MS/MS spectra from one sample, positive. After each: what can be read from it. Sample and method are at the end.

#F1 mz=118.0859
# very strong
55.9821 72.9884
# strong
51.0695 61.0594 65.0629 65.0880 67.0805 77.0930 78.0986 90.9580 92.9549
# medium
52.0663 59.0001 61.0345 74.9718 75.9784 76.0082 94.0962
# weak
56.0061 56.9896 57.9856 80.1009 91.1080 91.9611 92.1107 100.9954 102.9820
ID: Ion formula C5H12NO2+; adduct and structure open. A better scan would help confirm this. Some main peaks are unassigned, so the spectrum may be mixed. Observed at 0.5 min.

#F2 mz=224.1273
# very strong
69.0332 [C4H5O+] 105.0698 [C8H9+] 107.0733 121.0873 [C5H13O3+] 122.0943 148.0735
# strong
55.0546 [C4H7+] 94.0628 95.0850 [C7H11+] 106.0669
# medium
67.0552 [C5H7+] 81.0582 81.0703 [C6H9+] 91.0519 93.0714 96.0787 103.0543 [C8H7+] 108.0558 120.0264 123.0795 [C8H11O+] 123.0973 124.0872 135.1020 [C6H15O3+ loss of C6H3N] 136.1126 [C9H14N+ loss of C3H4O3] 137.1153 140.1031 164.1073 [C10H14NO+ loss of C2H4O2] 165.1091
ID: Ion formula C12H18NO3+; adduct and structure open. Observed at 2.2 min.

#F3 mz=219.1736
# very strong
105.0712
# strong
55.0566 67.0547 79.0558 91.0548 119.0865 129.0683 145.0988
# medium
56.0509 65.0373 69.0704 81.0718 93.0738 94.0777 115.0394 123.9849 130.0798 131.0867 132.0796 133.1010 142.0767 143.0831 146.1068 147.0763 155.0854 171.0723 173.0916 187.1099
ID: Likely formula C15H22O ([M+H]+, ion C15H23O+). Some main peaks are unassigned, so the spectrum may be mixed. Observed at 2.2 min.

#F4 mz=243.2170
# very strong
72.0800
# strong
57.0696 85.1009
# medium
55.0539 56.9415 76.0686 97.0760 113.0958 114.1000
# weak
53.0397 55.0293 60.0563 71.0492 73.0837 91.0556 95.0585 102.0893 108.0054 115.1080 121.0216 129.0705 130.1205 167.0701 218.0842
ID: Tentative formulas, best first: C12H27N4O+, score 0.16. By mass alone: 97.0760 C5H9N2+, 72.0800 C4H10N+, 55.0293 C2H3N2+. Observed at 1.3 min.

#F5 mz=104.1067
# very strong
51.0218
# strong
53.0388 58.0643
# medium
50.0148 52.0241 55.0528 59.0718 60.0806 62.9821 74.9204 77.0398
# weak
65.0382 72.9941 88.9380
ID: Ion formula C5H14NO+; adduct and structure open. A better scan would help confirm this. Observed at 2.3 min.

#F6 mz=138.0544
# very strong
52.0302 55.9334 65.0388 [C5H5+ loss of C2H3NO2] 79.0411
# strong
51.0221 [C4H3+ loss of C3H5NO2] 53.0372 [C4H5+ loss of C3H3NO2] 60.9863 66.0318 67.0417 78.0332 [C5H4N+ loss of C2H4O2] 80.0440 92.0494 [C6H6N+ loss of CH2O2] 93.0562 94.9836
# medium
50.0144 52.9460 54.0391 56.9429 67.9333 68.0472 69.0319 [C4H5O+ loss of C3H3NO] 72.9360 81.0511 81.9423 82.9311 94.0654 [C6H8N+ loss of CO2] 95.0677 109.9404
ID: Ion formula C7H8NO2+; adduct and structure open. Likely class: Pyridines and derivatives. Observed at 0.1 min.

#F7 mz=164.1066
# very strong
106.0652 [C7H8N+ loss of C3H6O]
# strong
69.0315 77.0398 [C6H5+ loss of C4H9NO] 79.0551 [C6H7+ loss of C4H7NO] 107.0723 148.0745 [C9H10NO+ loss of CH4]
# medium
53.0401 56.0587 67.0541 [C5H7+ loss of C5H7NO] 78.0425 80.0591 80.0690 81.0589 81.0714 91.0583 94.0662 [C6H8N+ loss of C4H6O] 107.0493 [C7H7O+ loss of C3H7N] 121.0896 135.0960 149.0760
# weak
66.0457 68.0594 92.0559 93.0541 95.9135 105.0676 108.0491 120.0802 [C8H10N+ loss of C2H4O]
ID: Likely formula C10H13NO ([M+H]+, ion C10H14NO+). A better scan would help confirm this. Observed at 2.2 min.
Chance of each structure for C10H13NO [M+H]+: 13% 2,3-Dihydro-5,6-dimethyl-1H-pyrrolizine-7-carboxaldehyde, Cc1c(C=O)c2n(c1C)CCC2; 12% 1-(2,3-Dihydro-5-methyl-1H-pyrrolizin-7-yl)ethanone, CC(=O)c1cc(C)n2c1CCC2; 3% CCc1cc(C2(C)CO2)ccn1 (in silico); 72% something else

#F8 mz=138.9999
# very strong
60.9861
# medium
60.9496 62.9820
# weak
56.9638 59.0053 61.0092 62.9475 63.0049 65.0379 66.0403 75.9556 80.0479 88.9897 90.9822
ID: Reads as inorganic or metal-containing ion. Observed at 0.6 min.

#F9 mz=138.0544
# very strong
51.0234 [C4H3+ loss of C3H5NO2] 65.0394 [C5H5+ loss of C2H3NO2] 79.0433
# strong
52.0334 55.9349 92.0495 [C6H6N+ loss of CH2O2]
# medium
53.0366 56.9689 59.9559 66.0360 67.0540 [C5H7+ loss of C2HNO2] 78.0366 80.0486 81.9369 93.0582 94.0641 [C6H8N+ loss of CO2] 106.9461 138.0565
# weak
52.0183 [C3H2N+ loss of C4H6O2] 52.9197 66.0470 81.0541 85.0296 [C4H5O2+ loss of C3H3N] 86.0751 92.8999 95.0679 115.0541 120.0479
ID: Ion formula C7H8NO2+; adduct and structure open. Likely class: Pyridines and derivatives. A better scan would help confirm this. Observed at 2.1 min.

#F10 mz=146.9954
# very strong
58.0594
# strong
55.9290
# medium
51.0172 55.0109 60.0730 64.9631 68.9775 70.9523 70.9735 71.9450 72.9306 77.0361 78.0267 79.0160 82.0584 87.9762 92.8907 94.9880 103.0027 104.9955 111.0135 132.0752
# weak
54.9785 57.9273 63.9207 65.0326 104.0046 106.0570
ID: Reads as inorganic or metal-containing ion. A better scan would help confirm this. Observed at 0.9 min.

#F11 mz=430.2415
# very strong
115.0387 [C5H7O3+]
# strong
81.0689 [C6H9+] 123.1158 [C9H15+] 159.0658 [C7H11O4+] 216.1200
# medium
67.0515 72.0830 74.0580 84.0818 [C5H10N+ tetrahydropyridinium (piperidine type)] 87.0429 [C4H7O2+] 99.0426 [C5H7O2+] 102.0912 [C5H12NO+] 123.0809 [C8H11O+] 124.1203
# weak
55.0186 [C3H3O+] 58.9604 70.0639 [C4H8N+] 86.0973 [C5H12N+] 91.0559 95.0868 [C7H11+] 103.0511 124.0280 127.0324 130.0901 138.0895 154.0946 336.1315 416.1354
ID: Likely COC(=O)CCC(=O)OCCN1C(C)(C)CC(OC(=O)CCC(=O)OC)CC1(C)C (C21H35NO8, [M+H]+). Observed at 1.4 min.
Chance of each structure for C21H35NO8 [M+H]+: 72% COC(=O)CCC(=O)OCCN1C(C)(C)CC(OC(=O)CCC(=O)OC)CC1(C)C; 28% something else

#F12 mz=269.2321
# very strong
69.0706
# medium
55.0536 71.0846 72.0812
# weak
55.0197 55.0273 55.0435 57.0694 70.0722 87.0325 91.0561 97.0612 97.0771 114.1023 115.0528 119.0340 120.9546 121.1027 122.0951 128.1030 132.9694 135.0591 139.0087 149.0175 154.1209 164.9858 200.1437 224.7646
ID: Tentative formulas, best first: C14H29N4O+, score 0.24. By mass alone: 72.0812 C4H10N+, 69.0706 C5H9+, 55.0536 C4H7+. Observed at 1.6 min.

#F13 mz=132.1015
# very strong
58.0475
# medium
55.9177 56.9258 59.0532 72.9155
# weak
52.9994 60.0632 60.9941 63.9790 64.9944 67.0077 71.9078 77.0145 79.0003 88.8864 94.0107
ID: Ion formula C6H14NO2+; adduct and structure open. Some main peaks are unassigned, so the spectrum may be mixed. Observed at 0.3 min.

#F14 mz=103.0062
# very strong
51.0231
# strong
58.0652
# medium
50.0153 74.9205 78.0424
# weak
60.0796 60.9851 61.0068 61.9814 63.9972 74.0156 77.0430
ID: No confident match or formula. Observed at 0.6 min.

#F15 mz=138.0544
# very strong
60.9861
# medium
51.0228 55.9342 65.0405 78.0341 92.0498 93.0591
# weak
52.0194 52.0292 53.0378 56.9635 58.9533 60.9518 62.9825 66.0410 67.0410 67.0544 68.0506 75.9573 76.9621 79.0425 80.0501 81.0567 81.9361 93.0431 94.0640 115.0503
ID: Ion formula C7H8NO2+; adduct and structure open. A better scan would help confirm this. Some main peaks are unassigned, so the spectrum may be mixed. Observed at 1.2 min.

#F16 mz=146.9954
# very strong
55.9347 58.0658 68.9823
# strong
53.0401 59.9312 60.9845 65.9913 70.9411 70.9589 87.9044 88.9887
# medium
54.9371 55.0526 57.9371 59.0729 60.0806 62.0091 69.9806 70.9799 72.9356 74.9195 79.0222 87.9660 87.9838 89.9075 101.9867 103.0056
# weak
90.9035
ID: Reads as inorganic or metal-containing ion. A better scan would help confirm this. Observed at 0.4 min.

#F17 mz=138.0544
# very strong
60.9858 65.0394 [C5H5+ loss of C2H3NO2] 79.0418
# strong
53.0390 [C4H5+ loss of C3H3NO2] 66.0466 67.0407 75.9556 78.0334 [C5H4N+ loss of C2H4O2] 92.0493 [C6H6N+ loss of CH2O2] 93.0568
# medium
50.0146 55.9352 56.0305 57.9352 58.0641 58.9529 62.9804 66.0342 [C4H4N+ loss of C3H4O2] 67.0531 [C5H7+ loss of C2HNO2] 70.0633 72.9389 77.0233 78.9524 80.0476 91.0403 94.0636 [C6H8N+ loss of CO2] 95.0858
# weak
61.9500
ID: Ion formula C7H8NO2+; adduct and structure open. Likely class: Pyridines and derivatives. Observed at 1.6 min.

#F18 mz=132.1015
# very strong
58.0648 [C3H8N+ loss of C3H6O2]
# medium
55.9338 59.0725
# weak
56.9417 61.0110 64.0041 72.9387 77.0358 100.9450
ID: Likely formula C6H13NO2 ([M+H]+, ion C6H14NO2+). Likely class: Carboxylic acids and derivatives. Observed at 1.2 min.

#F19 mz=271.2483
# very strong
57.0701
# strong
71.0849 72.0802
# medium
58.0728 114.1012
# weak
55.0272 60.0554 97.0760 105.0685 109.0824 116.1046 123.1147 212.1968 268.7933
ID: Tentative formulas, best first: C14H31N4O+, score 0.32. By mass alone: 114.1012 C5H12N3+, 72.0802 C4H10N+, 71.0849 C5H11+, 57.0701 C4H9+. Observed at 1.8 min.

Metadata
Organism listed for the study: Marine sponges, algae and tunicates
Study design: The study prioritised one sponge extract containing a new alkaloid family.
Extract: n-BuOH partition of EtOH extract
Method: UPLC-QTOF MS/MS, Agilent 6545
Material: marine sponge n-BuOH extract
Study: Marine Specimens Lab
Repository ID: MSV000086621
